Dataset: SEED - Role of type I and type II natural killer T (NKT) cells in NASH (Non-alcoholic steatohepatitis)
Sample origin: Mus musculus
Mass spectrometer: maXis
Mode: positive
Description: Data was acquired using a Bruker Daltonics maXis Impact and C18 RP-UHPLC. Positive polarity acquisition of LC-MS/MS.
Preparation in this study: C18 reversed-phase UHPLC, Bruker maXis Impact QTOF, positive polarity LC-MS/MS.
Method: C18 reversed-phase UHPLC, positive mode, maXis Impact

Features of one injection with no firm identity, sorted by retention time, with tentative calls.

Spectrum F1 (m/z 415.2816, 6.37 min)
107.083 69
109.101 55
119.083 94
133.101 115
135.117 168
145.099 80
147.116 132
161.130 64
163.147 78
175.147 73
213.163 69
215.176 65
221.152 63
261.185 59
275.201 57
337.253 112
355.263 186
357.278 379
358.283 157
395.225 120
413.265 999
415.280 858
Composition C24H40NaO4+; not identified further. Confidence 1.00.
Assigned peaks: 415.280 = C24H40NaO4+ precursor; 355.263 = C24H35O2+ (H5NaO2 lost); 337.253 = C24H33O+ (H7NaO3 lost); 275.201 = C18H27O2+ (C6H13NaO2 lost); 261.185 = C17H25O2+ (C7H15NaO2 lost); 221.152 = C12H22NaO2+ (C12H18O2 lost); 213.163 = C16H21+; 147.116 = C11H15+; 135.117 = C10H15+; 133.101 = C10H13+; 109.101 = C8H13+

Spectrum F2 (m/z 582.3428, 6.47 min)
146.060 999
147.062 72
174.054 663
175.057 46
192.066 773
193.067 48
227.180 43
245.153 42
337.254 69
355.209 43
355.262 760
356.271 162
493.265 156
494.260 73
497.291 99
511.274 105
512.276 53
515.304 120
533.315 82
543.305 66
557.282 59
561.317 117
Likely formula C34H47NO7 ([M+H]+, ion C34H48NO7+). A better scan would help confirm this. Confidence 0.82.
Ranked candidates for C34H47NO7 [M+H]+: 0.18 CC(CCC(=O)O)C1CCC2C3C(O)CC4CC(OC(=O)CC5C(=O)Nc6ccccc65)CCC4(C)C3CC(O)C12C (in silico); 0.82 something else
Assigned peaks: 515.304 = C33H41NO4+•; 497.291 = C30H41O6+ (C4H7NO lost); 356.271 = C24H36O2+•; 355.262 = C24H35O2+; 245.153 = C16H21O2+; 227.180 = C17H23+; 192.066 = C10H10NO3+; 174.054 = C10H8NO2+; 146.060 = C9H8NO+

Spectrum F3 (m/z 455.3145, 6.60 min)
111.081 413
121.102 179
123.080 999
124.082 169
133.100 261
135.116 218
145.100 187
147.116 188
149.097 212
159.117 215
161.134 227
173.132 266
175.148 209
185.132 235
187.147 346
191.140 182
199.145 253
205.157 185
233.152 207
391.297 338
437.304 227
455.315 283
Likely formula C29H42O4 ([M+H]+, ion C29H43O4+). Confidence 0.72.
Assigned peaks: 455.315 = C29H43O4+ precursor; 437.304 = C29H41O3+ (H2O lost); 391.297 = C28H39O+ (CH2O2 + H2O lost); 233.152 = C15H21O2+; 187.147 = C14H19+; 185.132 = C14H17+; 175.148 = C13H19+; 173.132 = C13H17+; 159.117 = C12H15+; 147.116 = C11H15+; 145.100 = C11H13+; 135.116 = C10H15+; 133.100 = C10H13+; 123.080 = C8H11O+; 121.102 = C9H13+; 111.081 = C7H11O+

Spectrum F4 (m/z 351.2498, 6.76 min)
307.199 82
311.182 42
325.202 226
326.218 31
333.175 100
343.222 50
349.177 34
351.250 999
Composition C19H36NaO4+; not identified further. This ion alone may not settle the call.

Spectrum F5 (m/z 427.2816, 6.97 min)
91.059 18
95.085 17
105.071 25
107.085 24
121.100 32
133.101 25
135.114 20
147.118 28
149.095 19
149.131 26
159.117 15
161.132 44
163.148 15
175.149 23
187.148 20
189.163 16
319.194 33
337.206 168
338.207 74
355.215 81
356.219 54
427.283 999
Tentative composition C27H39O4+. A better scan would help confirm this.

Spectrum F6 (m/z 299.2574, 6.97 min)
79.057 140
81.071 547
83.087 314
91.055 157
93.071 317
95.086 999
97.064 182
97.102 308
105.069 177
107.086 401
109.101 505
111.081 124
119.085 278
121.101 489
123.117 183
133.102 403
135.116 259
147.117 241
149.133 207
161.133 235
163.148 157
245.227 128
A weak lead: FA 18:1;O, C18H34O3, [M+H]+. Confidence 0.51.
Assigned peaks: 163.148 = C12H19+ (C6H16O3 lost); 161.133 = C12H17+ (C6H18O3 lost); 149.133 = C11H17+ (C7H18O3 lost); 147.117 = C11H15+ (C7H20O3 lost); 135.116 = C10H15+ (C8H20O3 lost); 123.117 = C9H15+ (C9H20O3 lost); 121.101 = C9H13+ (C9H22O3 lost); 119.085 = C9H11+ (C9H24O3 lost); 111.081 = C7H11O+ (C11H24O2 lost); 109.101 = C8H13+ (C10H22O3 lost); 107.086 = C8H11+ (C10H24O3 lost); 105.069 = C8H9+ (C10H26O3 lost); 97.102 = C7H13+; 97.064 = C6H9O+; 95.086 = C7H11+; 93.071 = C7H9+

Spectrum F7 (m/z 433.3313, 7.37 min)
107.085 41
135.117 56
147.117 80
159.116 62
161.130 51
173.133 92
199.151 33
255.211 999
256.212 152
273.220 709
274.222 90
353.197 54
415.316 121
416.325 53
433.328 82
[M+H]+ of C27H44O4; a weak lead is Barbourgenin, CC1C2C(CC3C4CCC5CC(O)CCC5(C)C4CCC32C)OC12CCC(CO)CO2 or something close to it. Confidence 0.50.
Assigned peaks: 433.328 = C27H45O4+ precursor; 273.220 = C19H29O+ (C8H16O3 lost); 255.211 = C19H27+ (C8H18O4 lost); 173.133 = C13H17+; 159.116 = C12H15+; 147.117 = C11H15+; 135.117 = C10H15+; 107.085 = C8H11+

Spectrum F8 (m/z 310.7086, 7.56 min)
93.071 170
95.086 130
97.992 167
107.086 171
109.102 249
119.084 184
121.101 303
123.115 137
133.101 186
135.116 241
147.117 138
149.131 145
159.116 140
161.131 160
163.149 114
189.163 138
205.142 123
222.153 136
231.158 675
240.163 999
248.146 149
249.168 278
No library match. Formula: undetermined. Low-mass fragments fit 107.086 C8H11+, 95.086 C7H11+.

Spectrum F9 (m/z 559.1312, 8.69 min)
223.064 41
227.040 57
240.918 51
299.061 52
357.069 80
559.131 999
Likely siloxane background ion. Confidence 0.95.

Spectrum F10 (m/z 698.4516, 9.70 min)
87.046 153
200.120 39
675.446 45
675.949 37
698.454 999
Likely siloxane background ion. A better scan would help confirm this. Confidence 0.93.

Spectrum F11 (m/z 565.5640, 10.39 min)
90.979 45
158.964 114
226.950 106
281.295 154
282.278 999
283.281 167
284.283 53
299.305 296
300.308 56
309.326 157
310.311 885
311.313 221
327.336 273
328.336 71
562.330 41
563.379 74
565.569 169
Likely N-[2-(hexadecanoylamino)ethyl]octadecanamide, CCCCCCCCCCCCCCCCCC(=O)NCCNC(=O)CCCCCCCCCCCCCCC or a close isomer (C36H72N2O2, [M+H]+). Confidence 0.73.
Ranked candidates for C36H72N2O2 [M+H]+: 0.73 N-[2-(hexadecanoylamino)ethyl]octadecanamide, CCCCCCCCCCCCCCCCCC(=O)NCCNC(=O)CCCCCCCCCCCCCCC; 0.27 something else
Assigned peaks: 565.569 = C36H73N2O2+ precursor; 327.336 = C20H43N2O+; 310.311 = C20H40NO+; 309.326 = C20H41N2+; 299.305 = C18H39N2O+; 282.278 = C18H36NO+; 281.295 = C18H37N2+

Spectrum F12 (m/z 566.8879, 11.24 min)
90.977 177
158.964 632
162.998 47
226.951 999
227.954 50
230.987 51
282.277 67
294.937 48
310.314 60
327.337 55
Likely salt cluster ion: C8O8F12Na5+. Confidence 0.82.

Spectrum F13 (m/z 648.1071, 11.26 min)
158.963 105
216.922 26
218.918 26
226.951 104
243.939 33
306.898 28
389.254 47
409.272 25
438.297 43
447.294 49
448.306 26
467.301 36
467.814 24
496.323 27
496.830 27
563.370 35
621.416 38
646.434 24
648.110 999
Likely inorganic or metal-containing ion. A better scan would help confirm this. Confidence 0.78.

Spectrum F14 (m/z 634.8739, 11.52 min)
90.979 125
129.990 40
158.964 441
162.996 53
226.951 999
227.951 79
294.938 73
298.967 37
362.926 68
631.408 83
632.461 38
Likely inorganic or metal-containing ion. Confidence 0.80.

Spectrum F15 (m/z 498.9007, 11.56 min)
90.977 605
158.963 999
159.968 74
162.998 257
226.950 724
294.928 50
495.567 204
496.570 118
Likely salt cluster ion: C7H3O10F6Na6+. Confidence 0.96.

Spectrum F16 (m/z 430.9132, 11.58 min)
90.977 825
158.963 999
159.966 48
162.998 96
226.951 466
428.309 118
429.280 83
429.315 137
Likely salt cluster ion: C6H6O12Na7+. Confidence 0.84.

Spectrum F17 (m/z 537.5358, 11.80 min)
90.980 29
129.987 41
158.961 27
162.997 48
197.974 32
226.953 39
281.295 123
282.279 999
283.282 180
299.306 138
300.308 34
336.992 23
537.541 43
[M+H]+ of C34H68N2O2; a weak lead is N-[2-(hexadecanoylamino)ethyl]hexadecanamide, CCCCCCCCCCCCCCCC(=O)NCCNC(=O)CCCCCCCCCCCCCCC or something close to it. A better scan would help confirm this. Confidence 0.65.
Ranked candidates for C34H68N2O2 [M+H]+: 0.65 N-[2-(hexadecanoylamino)ethyl]hexadecanamide, CCCCCCCCCCCCCCCC(=O)NCCNC(=O)CCCCCCCCCCCCCCC; 0.35 something else
Assigned peaks: 537.541 = C34H69N2O2+ precursor; 299.306 = C18H39N2O+; 282.279 = C18H36NO+; 281.295 = C18H37N2+

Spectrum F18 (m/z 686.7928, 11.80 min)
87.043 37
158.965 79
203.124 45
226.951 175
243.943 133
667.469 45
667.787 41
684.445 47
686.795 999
Likely inorganic or metal-containing ion. Confidence 0.80.

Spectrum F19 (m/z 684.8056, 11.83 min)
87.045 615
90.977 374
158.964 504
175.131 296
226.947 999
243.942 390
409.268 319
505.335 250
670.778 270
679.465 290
Likely inorganic or metal-containing ion. Confidence 0.80.

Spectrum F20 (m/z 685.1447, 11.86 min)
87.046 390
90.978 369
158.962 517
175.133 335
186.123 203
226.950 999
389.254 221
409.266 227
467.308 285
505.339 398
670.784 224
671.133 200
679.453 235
Likely inorganic or metal-containing ion. A better scan would help confirm this. Confidence 0.77.

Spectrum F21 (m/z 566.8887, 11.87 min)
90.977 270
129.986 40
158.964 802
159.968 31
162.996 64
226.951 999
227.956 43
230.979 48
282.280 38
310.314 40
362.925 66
Likely inorganic or metal-containing ion. Confidence 0.80.

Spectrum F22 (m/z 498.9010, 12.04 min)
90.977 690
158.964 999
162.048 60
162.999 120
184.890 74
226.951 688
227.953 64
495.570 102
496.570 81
Likely salt cluster ion: C7H3O10F6Na6+. Confidence 0.96.

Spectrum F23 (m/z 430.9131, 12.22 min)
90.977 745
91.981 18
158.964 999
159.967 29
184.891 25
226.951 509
Likely salt cluster ion: C6H6O12Na7+. Confidence 0.84.

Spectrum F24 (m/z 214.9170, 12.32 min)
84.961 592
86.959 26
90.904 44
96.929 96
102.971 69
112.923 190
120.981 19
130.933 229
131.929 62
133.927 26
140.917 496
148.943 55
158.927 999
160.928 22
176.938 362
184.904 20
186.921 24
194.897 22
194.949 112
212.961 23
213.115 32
Likely inorganic or metal-containing ion. Confidence 0.80.
